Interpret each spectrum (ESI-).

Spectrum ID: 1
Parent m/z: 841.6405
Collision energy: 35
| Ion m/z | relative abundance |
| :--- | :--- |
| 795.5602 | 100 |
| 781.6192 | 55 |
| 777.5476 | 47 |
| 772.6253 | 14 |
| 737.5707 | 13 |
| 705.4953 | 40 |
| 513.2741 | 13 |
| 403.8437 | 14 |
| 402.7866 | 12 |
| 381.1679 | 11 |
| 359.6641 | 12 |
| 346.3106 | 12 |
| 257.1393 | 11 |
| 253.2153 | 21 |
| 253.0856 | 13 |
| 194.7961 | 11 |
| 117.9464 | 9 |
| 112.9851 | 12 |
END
Composition C47H90N2O8P-; not identified further. A better scan would help confirm this. Much of the strong signal is not assigned to this ion. Retention 8.1 min.

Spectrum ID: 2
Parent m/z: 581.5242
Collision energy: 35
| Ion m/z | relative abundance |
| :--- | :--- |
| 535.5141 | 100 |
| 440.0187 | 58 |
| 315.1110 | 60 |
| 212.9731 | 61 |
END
Composition C35H69N2O4-; not identified further. A better scan would help confirm this. The spectrum may be mixed. Retention 8.1 min.

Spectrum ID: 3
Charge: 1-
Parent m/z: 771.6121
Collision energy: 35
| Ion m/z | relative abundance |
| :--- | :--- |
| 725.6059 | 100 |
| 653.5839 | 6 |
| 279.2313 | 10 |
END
Ion formula probably C48H83O7-. This ion alone may not settle the call. Confidence 0.69. Retention 8.1 min.
Peaks:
  725.6059 C47H81O5- (loss of CH2O2)
  653.5839 C44H77O3- (loss of C4H6O4)
  279.2313 C18H31O2-

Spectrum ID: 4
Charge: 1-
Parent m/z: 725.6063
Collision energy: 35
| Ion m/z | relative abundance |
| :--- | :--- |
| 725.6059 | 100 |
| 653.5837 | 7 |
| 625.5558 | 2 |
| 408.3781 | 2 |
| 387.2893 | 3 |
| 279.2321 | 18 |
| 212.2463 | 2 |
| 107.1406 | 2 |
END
Ion formula probably C47H81O5-. Retention 8.1 min.
Peaks:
  725.6059 C47H81O5- precursor
  653.5837 C44H77O3- (loss of C3H4O2)
  387.2893 C25H39O3-
  279.2321 C18H31O2-

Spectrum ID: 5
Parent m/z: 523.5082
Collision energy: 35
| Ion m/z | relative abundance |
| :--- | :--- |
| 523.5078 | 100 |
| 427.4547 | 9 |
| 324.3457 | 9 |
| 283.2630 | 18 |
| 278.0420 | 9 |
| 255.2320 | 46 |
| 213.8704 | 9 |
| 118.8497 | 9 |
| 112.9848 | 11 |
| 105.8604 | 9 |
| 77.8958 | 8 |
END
Composition C34H67O3-; not identified further. A better scan would help confirm this. Retention 8.1 min.

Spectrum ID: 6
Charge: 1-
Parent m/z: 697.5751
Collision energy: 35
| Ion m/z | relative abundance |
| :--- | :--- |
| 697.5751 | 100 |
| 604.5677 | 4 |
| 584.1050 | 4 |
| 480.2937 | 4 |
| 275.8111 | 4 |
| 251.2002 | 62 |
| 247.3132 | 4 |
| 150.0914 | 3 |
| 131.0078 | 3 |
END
Ion formula probably C45H77O5-. Confidence 0.55. Retention 8.2 min.
Peaks:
  697.5751 C45H77O5- precursor
  251.2002 C16H27O2-

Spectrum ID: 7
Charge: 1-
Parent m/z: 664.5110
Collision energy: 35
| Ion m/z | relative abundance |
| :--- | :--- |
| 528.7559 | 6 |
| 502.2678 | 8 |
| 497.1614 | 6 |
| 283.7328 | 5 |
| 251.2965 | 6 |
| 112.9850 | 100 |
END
Ion formula probably C37H71NNaO7-. This ion alone may not settle the call. Confidence 0.80. Retention 8.2 min.
Peaks:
  112.9850 C2H2NaO4-

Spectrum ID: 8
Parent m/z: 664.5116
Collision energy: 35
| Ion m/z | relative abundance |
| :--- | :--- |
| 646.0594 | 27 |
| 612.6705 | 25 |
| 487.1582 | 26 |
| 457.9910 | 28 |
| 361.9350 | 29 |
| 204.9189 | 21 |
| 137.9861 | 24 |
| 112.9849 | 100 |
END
Reads as inorganic or metal-containing ion. Confidence 0.65. Retention 8.2 min.

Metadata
Sample origin: Homo sapiens
MS platform: Obitrap ID-X Tribrid
Method: HILIC, negative ESI, metabolomics
Decomposition stage: Skeletonised
Clinical group: deceased body donor
Time: 872 days post-mortem
Material: tibial bone
Study: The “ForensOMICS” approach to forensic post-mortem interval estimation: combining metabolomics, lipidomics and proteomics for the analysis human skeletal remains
